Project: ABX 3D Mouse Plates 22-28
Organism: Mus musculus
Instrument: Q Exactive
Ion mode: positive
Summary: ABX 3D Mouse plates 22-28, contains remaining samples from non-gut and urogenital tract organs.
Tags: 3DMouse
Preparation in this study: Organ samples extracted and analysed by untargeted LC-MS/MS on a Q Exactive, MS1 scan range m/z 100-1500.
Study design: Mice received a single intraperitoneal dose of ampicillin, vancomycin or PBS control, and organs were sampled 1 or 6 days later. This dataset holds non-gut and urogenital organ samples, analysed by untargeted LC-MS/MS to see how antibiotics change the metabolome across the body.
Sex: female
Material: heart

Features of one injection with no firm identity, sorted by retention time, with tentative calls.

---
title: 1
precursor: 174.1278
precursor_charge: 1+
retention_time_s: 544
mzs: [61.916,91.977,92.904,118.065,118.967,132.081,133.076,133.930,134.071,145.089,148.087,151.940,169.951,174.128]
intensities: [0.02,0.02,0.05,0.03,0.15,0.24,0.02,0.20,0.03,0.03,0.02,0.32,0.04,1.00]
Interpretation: Composition C12H16N+; not identified further. This scan alone may not settle the call.

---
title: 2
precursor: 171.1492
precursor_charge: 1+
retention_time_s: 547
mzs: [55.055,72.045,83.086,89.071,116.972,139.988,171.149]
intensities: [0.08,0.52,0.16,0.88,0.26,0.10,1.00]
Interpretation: Tentatively 3-Cyclohexyl-1,1-dimethylurea, CN(C)C(=O)NC1CCCCC1 (C9H18N2O, [M+H]+).
Fragment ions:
  171.149 = precursor
  89.071 = C3H9N2O+
  83.086 = C6H11+
  72.045 = C3H6NO+
  55.055 = C4H7+
Chance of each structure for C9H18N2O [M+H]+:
  3-Cyclohexyl-1,1-dimethylurea, CN(C)C(=O)NC1CCCCC1 (57%)
  something else (43%)

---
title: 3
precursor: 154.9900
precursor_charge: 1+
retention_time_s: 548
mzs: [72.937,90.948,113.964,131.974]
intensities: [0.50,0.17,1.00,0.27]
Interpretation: Reads as inorganic or metal-containing ion.

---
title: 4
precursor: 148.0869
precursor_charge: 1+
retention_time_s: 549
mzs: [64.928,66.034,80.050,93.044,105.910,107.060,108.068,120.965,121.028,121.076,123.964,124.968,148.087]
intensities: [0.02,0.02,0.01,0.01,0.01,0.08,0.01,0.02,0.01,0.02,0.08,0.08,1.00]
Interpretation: Best ion formula, uncertain: C8H10N3+.

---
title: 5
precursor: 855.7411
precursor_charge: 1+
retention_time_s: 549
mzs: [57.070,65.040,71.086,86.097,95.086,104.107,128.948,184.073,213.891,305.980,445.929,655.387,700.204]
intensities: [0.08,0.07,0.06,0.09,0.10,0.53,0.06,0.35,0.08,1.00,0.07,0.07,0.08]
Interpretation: Small ions: 104.107 C5H14NO+, 95.086 C7H11+, 86.097 C5H12N+, 71.086 C5H11+, 57.070 C4H9+. Possible markers: 104.107 (choline).

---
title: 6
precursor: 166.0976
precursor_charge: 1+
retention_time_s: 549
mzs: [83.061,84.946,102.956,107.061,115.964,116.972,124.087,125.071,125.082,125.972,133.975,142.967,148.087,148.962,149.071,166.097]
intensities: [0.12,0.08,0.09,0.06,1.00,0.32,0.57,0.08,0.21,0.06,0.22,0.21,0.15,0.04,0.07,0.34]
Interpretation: Best ion formula, uncertain: C8H12N3O+. This scan alone may not settle the call. Much of the strong signal is not assigned to this ion.

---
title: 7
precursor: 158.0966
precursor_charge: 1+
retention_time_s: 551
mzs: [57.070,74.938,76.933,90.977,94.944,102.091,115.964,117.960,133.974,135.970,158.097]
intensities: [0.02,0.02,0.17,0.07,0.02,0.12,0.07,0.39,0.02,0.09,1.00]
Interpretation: Reads as inorganic or metal-containing ion.

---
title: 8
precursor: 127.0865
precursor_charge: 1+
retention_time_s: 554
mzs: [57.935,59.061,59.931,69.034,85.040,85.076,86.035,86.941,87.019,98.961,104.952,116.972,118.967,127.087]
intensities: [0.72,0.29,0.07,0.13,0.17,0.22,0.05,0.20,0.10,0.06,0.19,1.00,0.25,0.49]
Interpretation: Ion C6H11N2O+, likely [M+H]+ of C6H10N2O; structure open.
